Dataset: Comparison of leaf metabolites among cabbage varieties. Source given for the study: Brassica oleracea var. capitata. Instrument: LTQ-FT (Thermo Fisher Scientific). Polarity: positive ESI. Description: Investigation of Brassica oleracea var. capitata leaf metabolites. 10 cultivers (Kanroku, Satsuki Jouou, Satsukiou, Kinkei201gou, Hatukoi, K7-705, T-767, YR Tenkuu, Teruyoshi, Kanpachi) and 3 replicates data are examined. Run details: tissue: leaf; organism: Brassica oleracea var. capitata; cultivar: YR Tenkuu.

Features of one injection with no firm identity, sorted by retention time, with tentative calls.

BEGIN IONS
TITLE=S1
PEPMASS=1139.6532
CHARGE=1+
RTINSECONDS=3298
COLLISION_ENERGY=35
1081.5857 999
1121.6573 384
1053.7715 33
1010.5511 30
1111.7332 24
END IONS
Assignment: Tentatively Aureobasidin A, CCC(C)C1NC(=O)C2CCCN2C(=O)C(Cc2ccccc2)N(C)C(=O)C(Cc2ccccc2)NC(=O)C(C(C)C)N(C)C(=O)C(C(C)CC)OC(=O)C(C(C)(C)O)N(C)C(=O)C(CC(C)C)NC(=O)C(C(C)C)N(C)C1=O or a related isomer (C60H92N8O11, [M+K]+). This ion alone may not settle the call.

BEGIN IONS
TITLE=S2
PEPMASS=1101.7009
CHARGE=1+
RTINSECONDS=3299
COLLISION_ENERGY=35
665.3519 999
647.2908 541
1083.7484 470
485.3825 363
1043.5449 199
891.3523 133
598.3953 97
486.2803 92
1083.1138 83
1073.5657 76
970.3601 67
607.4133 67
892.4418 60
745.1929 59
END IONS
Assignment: Tentatively Aureobasidin A, CCC(C)C1NC(=O)C2CCCN2C(=O)C(Cc2ccccc2)N(C)C(=O)C(Cc2ccccc2)NC(=O)C(C(C)C)N(C)C(=O)C(C(C)CC)OC(=O)C(C(C)(C)O)N(C)C(=O)C(CC(C)C)NC(=O)C(C(C)C)N(C)C1=O or a related isomer (C60H92N8O11, [M+H]+). A better scan would help confirm this.
Chance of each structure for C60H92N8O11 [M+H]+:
- Aureobasidin A, CCC(C)C1NC(=O)C2CCCN2C(=O)C(Cc2ccccc2)N(C)C(=O)C(Cc2ccccc2)NC(=O)C(C(C)C)N(C)C(=O)C(C(C)CC)OC(=O)C(C(C)(C)O)N(C)C(=O)C(CC(C)C)NC(=O)C(C(C)C)N(C)C1=O (0.52)
- CCC(C)C1OC(=O)C(C(C)(C)O)N(C)C(=O)C(CC(C)C)NC(=O)C(C(C)C)N(C)C(=O)C(CC(C)C)NC(=O)C2CCCN2C(=O)C(Cc2ccccc2)N(C)C(=O)C(Cc2ccccc2)NC(=O)C(C(C)C)N(C)C1=O (0.03)
- not listed (0.45)

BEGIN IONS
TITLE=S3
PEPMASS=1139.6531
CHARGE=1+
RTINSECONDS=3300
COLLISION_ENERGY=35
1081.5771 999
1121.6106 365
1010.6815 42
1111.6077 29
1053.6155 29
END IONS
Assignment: Tentatively Aureobasidin A, CCC(C)C1NC(=O)C2CCCN2C(=O)C(Cc2ccccc2)N(C)C(=O)C(Cc2ccccc2)NC(=O)C(C(C)C)N(C)C(=O)C(C(C)CC)OC(=O)C(C(C)(C)O)N(C)C(=O)C(CC(C)C)NC(=O)C(C(C)C)N(C)C1=O or a related isomer (C60H92N8O11, [M+K]+). This ion alone may not settle the call.
Fragment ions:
- 1081.5771: C56H82KN8O11+ (loss of C4H10)

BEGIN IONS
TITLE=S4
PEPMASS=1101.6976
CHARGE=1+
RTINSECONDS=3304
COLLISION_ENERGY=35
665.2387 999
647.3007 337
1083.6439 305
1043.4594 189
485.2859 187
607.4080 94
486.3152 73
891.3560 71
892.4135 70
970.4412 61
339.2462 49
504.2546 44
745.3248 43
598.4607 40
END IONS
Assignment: Tentatively Aureobasidin A, CCC(C)C1NC(=O)C2CCCN2C(=O)C(Cc2ccccc2)N(C)C(=O)C(Cc2ccccc2)NC(=O)C(C(C)C)N(C)C(=O)C(C(C)CC)OC(=O)C(C(C)(C)O)N(C)C(=O)C(CC(C)C)NC(=O)C(C(C)C)N(C)C1=O or a related isomer (C60H92N8O11, [M+H]+). A better scan would help confirm this.
Fragment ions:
- 665.2387: C33H37N4O11+
Chance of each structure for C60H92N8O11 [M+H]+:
- Aureobasidin A, CCC(C)C1NC(=O)C2CCCN2C(=O)C(Cc2ccccc2)N(C)C(=O)C(Cc2ccccc2)NC(=O)C(C(C)C)N(C)C(=O)C(C(C)CC)OC(=O)C(C(C)(C)O)N(C)C(=O)C(CC(C)C)NC(=O)C(C(C)C)N(C)C1=O (0.52)
- CCC(C)C1OC(=O)C(C(C)(C)O)N(C)C(=O)C(CC(C)C)NC(=O)C(C(C)C)N(C)C(=O)C(CC(C)C)NC(=O)C2CCCN2C(=O)C(Cc2ccccc2)N(C)C(=O)C(Cc2ccccc2)NC(=O)C(C(C)C)N(C)C1=O (0.03)
- not listed (0.45)

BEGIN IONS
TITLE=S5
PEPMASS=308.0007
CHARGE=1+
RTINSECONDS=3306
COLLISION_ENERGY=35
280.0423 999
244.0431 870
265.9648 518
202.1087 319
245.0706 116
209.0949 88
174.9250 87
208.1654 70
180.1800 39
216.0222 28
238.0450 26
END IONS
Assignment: Likely inorganic or metal-containing ion. A better scan would help confirm this.

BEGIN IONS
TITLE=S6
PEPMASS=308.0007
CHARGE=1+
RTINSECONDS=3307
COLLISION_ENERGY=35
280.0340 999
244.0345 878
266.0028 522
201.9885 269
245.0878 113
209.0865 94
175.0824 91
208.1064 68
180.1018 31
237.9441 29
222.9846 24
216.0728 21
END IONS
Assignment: Likely inorganic or metal-containing ion. A better scan would help confirm this.

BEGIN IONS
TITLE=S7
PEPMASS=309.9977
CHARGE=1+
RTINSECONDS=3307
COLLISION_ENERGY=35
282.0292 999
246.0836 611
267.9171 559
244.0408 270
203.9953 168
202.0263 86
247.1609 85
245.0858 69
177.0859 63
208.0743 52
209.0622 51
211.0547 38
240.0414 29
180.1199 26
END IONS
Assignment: Likely inorganic or metal-containing ion. A better scan would help confirm this.

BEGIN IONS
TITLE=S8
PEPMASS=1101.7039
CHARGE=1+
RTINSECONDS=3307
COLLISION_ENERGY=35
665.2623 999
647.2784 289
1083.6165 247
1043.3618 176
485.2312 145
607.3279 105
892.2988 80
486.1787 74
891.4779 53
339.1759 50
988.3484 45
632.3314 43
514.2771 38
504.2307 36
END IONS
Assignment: Tentatively Aureobasidin A, CCC(C)C1NC(=O)C2CCCN2C(=O)C(Cc2ccccc2)N(C)C(=O)C(Cc2ccccc2)NC(=O)C(C(C)C)N(C)C(=O)C(C(C)CC)OC(=O)C(C(C)(C)O)N(C)C(=O)C(CC(C)C)NC(=O)C(C(C)C)N(C)C1=O or a related isomer (C60H92N8O11, [M+H]+). A better scan would help confirm this.
Fragment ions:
- 891.4779: C47H67N6O11+
Chance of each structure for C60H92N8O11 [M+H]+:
- Aureobasidin A, CCC(C)C1NC(=O)C2CCCN2C(=O)C(Cc2ccccc2)N(C)C(=O)C(Cc2ccccc2)NC(=O)C(C(C)C)N(C)C(=O)C(C(C)CC)OC(=O)C(C(C)(C)O)N(C)C(=O)C(CC(C)C)NC(=O)C(C(C)C)N(C)C1=O (0.52)
- CCC(C)C1OC(=O)C(C(C)(C)O)N(C)C(=O)C(CC(C)C)NC(=O)C(C(C)C)N(C)C(=O)C(CC(C)C)NC(=O)C2CCCN2C(=O)C(Cc2ccccc2)N(C)C(=O)C(Cc2ccccc2)NC(=O)C(C(C)C)N(C)C1=O (0.08)
- CCC(C)C1NC(=O)C2CCCN2C(=O)C(Cc2ccccc2)N(C)C(=O)C(Cc2ccccc2)NC(=O)C(C(C)C)N(C)C(=O)C(C(C)CC)OC(=O)C(C(O)CC)N(C)C(=O)C(CC(C)C)NC(=O)C(C(C)C)N(C)C1=O (0.03)
- not listed (0.37)

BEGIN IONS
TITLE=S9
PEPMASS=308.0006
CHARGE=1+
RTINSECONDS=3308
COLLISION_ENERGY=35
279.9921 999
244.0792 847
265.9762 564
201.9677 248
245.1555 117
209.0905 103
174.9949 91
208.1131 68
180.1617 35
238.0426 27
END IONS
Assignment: Likely inorganic or metal-containing ion. A better scan would help confirm this.

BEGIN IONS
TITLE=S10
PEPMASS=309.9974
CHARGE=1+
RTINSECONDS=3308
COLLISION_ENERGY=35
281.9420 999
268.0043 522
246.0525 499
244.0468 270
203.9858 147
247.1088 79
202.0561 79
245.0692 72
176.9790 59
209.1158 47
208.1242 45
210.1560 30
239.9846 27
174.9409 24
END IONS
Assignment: Likely inorganic or metal-containing ion. A better scan would help confirm this.

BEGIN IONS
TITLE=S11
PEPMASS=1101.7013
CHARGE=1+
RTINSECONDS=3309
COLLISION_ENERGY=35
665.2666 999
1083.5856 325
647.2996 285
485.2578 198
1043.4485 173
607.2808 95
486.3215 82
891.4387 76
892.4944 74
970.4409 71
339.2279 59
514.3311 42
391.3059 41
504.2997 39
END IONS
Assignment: Tentatively Aureobasidin A, CCC(C)C1NC(=O)C2CCCN2C(=O)C(Cc2ccccc2)N(C)C(=O)C(Cc2ccccc2)NC(=O)C(C(C)C)N(C)C(=O)C(C(C)CC)OC(=O)C(C(C)(C)O)N(C)C(=O)C(CC(C)C)NC(=O)C(C(C)C)N(C)C1=O or a related isomer (C60H92N8O11, [M+H]+).
Chance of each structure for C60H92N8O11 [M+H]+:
- Aureobasidin A, CCC(C)C1NC(=O)C2CCCN2C(=O)C(Cc2ccccc2)N(C)C(=O)C(Cc2ccccc2)NC(=O)C(C(C)C)N(C)C(=O)C(C(C)CC)OC(=O)C(C(C)(C)O)N(C)C(=O)C(CC(C)C)NC(=O)C(C(C)C)N(C)C1=O (0.56)
- not listed (0.44)

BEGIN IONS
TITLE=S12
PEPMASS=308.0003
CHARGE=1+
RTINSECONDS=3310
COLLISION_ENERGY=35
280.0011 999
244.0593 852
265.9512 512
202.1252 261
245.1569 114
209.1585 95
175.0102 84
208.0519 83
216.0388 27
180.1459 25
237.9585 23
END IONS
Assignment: Likely inorganic or metal-containing ion. A better scan would help confirm this.

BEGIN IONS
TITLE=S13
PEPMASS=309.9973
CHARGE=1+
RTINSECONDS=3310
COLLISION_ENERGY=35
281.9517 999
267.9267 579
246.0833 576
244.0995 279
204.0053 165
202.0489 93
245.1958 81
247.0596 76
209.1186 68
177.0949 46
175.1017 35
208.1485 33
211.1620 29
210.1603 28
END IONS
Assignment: Likely inorganic or metal-containing ion. A better scan would help confirm this.

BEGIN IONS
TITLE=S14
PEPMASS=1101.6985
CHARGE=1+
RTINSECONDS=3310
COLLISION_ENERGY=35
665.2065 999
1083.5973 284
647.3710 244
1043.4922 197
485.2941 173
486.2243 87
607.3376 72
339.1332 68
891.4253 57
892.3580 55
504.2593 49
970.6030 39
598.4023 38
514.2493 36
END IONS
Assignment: Tentatively Aureobasidin A, CCC(C)C1NC(=O)C2CCCN2C(=O)C(Cc2ccccc2)N(C)C(=O)C(Cc2ccccc2)NC(=O)C(C(C)C)N(C)C(=O)C(C(C)CC)OC(=O)C(C(C)(C)O)N(C)C(=O)C(CC(C)C)NC(=O)C(C(C)C)N(C)C1=O or a related isomer (C60H92N8O11, [M+H]+). A better scan would help confirm this.
Chance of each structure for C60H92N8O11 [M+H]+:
- Aureobasidin A, CCC(C)C1NC(=O)C2CCCN2C(=O)C(Cc2ccccc2)N(C)C(=O)C(Cc2ccccc2)NC(=O)C(C(C)C)N(C)C(=O)C(C(C)CC)OC(=O)C(C(C)(C)O)N(C)C(=O)C(CC(C)C)NC(=O)C(C(C)C)N(C)C1=O (0.58)
- not listed (0.42)

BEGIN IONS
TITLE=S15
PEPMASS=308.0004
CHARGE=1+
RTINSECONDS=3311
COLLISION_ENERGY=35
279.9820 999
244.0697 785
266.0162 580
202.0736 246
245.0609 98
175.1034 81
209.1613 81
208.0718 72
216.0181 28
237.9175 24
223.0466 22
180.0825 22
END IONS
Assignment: Likely inorganic or metal-containing ion. A better scan would help confirm this.

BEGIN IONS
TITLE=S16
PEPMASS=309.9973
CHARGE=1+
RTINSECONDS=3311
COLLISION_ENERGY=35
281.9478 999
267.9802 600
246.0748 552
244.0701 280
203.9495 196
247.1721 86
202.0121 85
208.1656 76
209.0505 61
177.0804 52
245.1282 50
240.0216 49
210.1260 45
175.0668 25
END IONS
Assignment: Likely inorganic or metal-containing ion. A better scan would help confirm this.

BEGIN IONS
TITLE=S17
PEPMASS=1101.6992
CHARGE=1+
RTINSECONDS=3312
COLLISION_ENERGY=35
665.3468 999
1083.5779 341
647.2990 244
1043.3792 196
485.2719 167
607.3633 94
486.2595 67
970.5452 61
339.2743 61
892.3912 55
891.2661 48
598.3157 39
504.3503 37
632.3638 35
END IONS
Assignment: Tentatively Aureobasidin A, CCC(C)C1NC(=O)C2CCCN2C(=O)C(Cc2ccccc2)N(C)C(=O)C(Cc2ccccc2)NC(=O)C(C(C)C)N(C)C(=O)C(C(C)CC)OC(=O)C(C(C)(C)O)N(C)C(=O)C(CC(C)C)NC(=O)C(C(C)C)N(C)C1=O or a related isomer (C60H92N8O11, [M+H]+). A better scan would help confirm this.
Fragment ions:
- 970.5452: C54H76N5O11+
Chance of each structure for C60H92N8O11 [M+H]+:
- Aureobasidin A, CCC(C)C1NC(=O)C2CCCN2C(=O)C(Cc2ccccc2)N(C)C(=O)C(Cc2ccccc2)NC(=O)C(C(C)C)N(C)C(=O)C(C(C)CC)OC(=O)C(C(C)(C)O)N(C)C(=O)C(CC(C)C)NC(=O)C(C(C)C)N(C)C1=O (0.58)
- not listed (0.42)

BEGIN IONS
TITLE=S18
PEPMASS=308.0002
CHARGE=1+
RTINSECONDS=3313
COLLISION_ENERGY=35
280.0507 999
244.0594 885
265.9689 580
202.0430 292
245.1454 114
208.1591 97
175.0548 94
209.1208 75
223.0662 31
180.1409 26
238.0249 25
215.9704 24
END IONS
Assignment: Likely inorganic or metal-containing ion. A better scan would help confirm this.

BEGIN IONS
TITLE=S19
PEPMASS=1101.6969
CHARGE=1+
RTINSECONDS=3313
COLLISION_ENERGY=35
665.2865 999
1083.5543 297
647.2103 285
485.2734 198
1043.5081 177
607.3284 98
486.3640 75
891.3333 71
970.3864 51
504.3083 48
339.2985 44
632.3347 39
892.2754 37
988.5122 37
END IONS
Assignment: Ion formula probably C60H93N8O11+.
Fragment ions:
- 647.2103: C31H31N6O10+
Chance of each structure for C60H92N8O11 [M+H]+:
- Aureobasidin A, CCC(C)C1NC(=O)C2CCCN2C(=O)C(Cc2ccccc2)N(C)C(=O)C(Cc2ccccc2)NC(=O)C(C(C)C)N(C)C(=O)C(C(C)CC)OC(=O)C(C(C)(C)O)N(C)C(=O)C(CC(C)C)NC(=O)C(C(C)C)N(C)C1=O (0.30)
- not listed (0.70)

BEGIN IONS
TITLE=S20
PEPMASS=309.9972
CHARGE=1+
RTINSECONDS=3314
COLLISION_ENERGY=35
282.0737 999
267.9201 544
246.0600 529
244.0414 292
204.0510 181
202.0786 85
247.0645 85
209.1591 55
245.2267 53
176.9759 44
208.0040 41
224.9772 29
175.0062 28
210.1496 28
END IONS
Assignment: Likely inorganic or metal-containing ion. A better scan would help confirm this.

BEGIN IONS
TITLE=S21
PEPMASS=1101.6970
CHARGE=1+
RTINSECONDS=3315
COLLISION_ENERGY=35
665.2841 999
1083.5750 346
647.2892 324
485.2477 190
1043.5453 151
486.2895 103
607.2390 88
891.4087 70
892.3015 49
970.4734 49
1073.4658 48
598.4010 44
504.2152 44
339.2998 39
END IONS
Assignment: Tentatively Aureobasidin A, CCC(C)C1NC(=O)C2CCCN2C(=O)C(Cc2ccccc2)N(C)C(=O)C(Cc2ccccc2)NC(=O)C(C(C)C)N(C)C(=O)C(C(C)CC)OC(=O)C(C(C)(C)O)N(C)C(=O)C(CC(C)C)NC(=O)C(C(C)C)N(C)C1=O or a related isomer (C60H92N8O11, [M+H]+).
Chance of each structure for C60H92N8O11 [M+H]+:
- Aureobasidin A, CCC(C)C1NC(=O)C2CCCN2C(=O)C(Cc2ccccc2)N(C)C(=O)C(Cc2ccccc2)NC(=O)C(C(C)C)N(C)C(=O)C(C(C)CC)OC(=O)C(C(C)(C)O)N(C)C(=O)C(CC(C)C)NC(=O)C(C(C)C)N(C)C1=O (0.56)
- not listed (0.44)

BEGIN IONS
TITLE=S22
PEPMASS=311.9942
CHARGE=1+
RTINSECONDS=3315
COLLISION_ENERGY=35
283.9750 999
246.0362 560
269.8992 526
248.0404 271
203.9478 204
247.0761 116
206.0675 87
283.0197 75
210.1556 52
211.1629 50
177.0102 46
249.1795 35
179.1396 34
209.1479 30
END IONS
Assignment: Likely inorganic or metal-containing ion. A better scan would help confirm this.

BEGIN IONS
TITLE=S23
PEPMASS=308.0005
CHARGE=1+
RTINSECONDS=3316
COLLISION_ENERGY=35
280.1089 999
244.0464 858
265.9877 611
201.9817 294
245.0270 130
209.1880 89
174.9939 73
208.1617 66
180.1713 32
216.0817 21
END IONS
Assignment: Likely inorganic or metal-containing ion. A better scan would help confirm this.

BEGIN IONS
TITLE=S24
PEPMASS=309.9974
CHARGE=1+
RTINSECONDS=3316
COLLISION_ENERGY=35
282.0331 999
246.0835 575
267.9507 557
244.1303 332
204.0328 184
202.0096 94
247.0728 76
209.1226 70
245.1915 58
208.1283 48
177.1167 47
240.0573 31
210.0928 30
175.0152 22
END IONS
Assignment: Likely inorganic or metal-containing ion. A better scan would help confirm this.

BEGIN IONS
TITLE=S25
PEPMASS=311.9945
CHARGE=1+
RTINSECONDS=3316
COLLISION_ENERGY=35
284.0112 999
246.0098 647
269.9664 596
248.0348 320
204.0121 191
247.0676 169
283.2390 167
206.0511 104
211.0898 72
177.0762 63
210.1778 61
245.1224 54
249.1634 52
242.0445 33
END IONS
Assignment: Likely inorganic or metal-containing ion. A better scan would help confirm this.

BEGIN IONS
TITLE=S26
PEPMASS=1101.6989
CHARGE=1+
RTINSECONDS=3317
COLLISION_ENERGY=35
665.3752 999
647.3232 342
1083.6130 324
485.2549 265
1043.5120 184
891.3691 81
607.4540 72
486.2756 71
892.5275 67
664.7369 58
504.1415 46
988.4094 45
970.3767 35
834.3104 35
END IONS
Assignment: Tentatively Aureobasidin A, CCC(C)C1NC(=O)C2CCCN2C(=O)C(Cc2ccccc2)N(C)C(=O)C(Cc2ccccc2)NC(=O)C(C(C)C)N(C)C(=O)C(C(C)CC)OC(=O)C(C(C)(C)O)N(C)C(=O)C(CC(C)C)NC(=O)C(C(C)C)N(C)C1=O or a related isomer (C60H92N8O11, [M+H]+). A better scan would help confirm this.
Chance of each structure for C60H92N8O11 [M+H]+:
- Aureobasidin A, CCC(C)C1NC(=O)C2CCCN2C(=O)C(Cc2ccccc2)N(C)C(=O)C(Cc2ccccc2)NC(=O)C(C(C)C)N(C)C(=O)C(C(C)CC)OC(=O)C(C(C)(C)O)N(C)C(=O)C(CC(C)C)NC(=O)C(C(C)C)N(C)C1=O (0.52)
- CCC(C)C1OC(=O)C(C(C)(C)O)N(C)C(=O)C(CC(C)C)NC(=O)C(C(C)C)N(C)C(=O)C(CC(C)C)NC(=O)C2CCCN2C(=O)C(Cc2ccccc2)N(C)C(=O)C(Cc2ccccc2)NC(=O)C(C(C)C)N(C)C1=O (0.04)
- not listed (0.44)

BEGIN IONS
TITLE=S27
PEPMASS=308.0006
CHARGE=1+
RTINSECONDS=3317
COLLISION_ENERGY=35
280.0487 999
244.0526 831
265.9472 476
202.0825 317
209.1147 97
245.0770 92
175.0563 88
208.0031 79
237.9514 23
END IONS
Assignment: Likely inorganic or metal-containing ion. A better scan would help confirm this.

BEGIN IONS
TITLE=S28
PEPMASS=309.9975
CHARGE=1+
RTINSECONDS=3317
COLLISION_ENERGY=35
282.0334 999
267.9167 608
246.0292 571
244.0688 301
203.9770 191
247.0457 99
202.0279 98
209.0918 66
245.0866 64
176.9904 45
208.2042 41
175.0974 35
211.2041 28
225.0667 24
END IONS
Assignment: Likely inorganic or metal-containing ion. A better scan would help confirm this.

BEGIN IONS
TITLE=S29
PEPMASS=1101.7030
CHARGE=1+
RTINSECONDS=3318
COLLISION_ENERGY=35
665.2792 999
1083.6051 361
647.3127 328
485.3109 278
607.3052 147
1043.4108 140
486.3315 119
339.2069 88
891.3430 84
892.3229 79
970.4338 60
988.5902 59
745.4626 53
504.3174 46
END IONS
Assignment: Tentatively Aureobasidin A, CCC(C)C1NC(=O)C2CCCN2C(=O)C(Cc2ccccc2)N(C)C(=O)C(Cc2ccccc2)NC(=O)C(C(C)C)N(C)C(=O)C(C(C)CC)OC(=O)C(C(C)(C)O)N(C)C(=O)C(CC(C)C)NC(=O)C(C(C)C)N(C)C1=O or a related isomer (C60H92N8O11, [M+H]+). Likely class: Peptidomimetics. A better scan would help confirm this.
Fragment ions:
- 665.2792: C34H41N4O10+
- 988.5902: C57H78N7O8+
Chance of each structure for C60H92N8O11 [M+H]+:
- Aureobasidin A, CCC(C)C1NC(=O)C2CCCN2C(=O)C(Cc2ccccc2)N(C)C(=O)C(Cc2ccccc2)NC(=O)C(C(C)C)N(C)C(=O)C(C(C)CC)OC(=O)C(C(C)(C)O)N(C)C(=O)C(CC(C)C)NC(=O)C(C(C)C)N(C)C1=O (0.52)
- CCC(C)C1OC(=O)C(C(C)(C)O)N(C)C(=O)C(CC(C)C)NC(=O)C(C(C)C)N(C)C(=O)C(CC(C)C)NC(=O)C2CCCN2C(=O)C(Cc2ccccc2)N(C)C(=O)C(Cc2ccccc2)NC(=O)C(C(C)C)N(C)C1=O (0.08)
- CCC(C)C1NC(=O)C2CCCN2C(=O)C(Cc2ccccc2)N(C)C(=O)C(Cc2ccccc2)NC(=O)C(C(C)C)N(C)C(=O)C(C(C)CC)OC(=O)C(C(O)CC)N(C)C(=O)C(CC(C)C)NC(=O)C(C(C)C)N(C)C1=O (0.03)
- not listed (0.37)
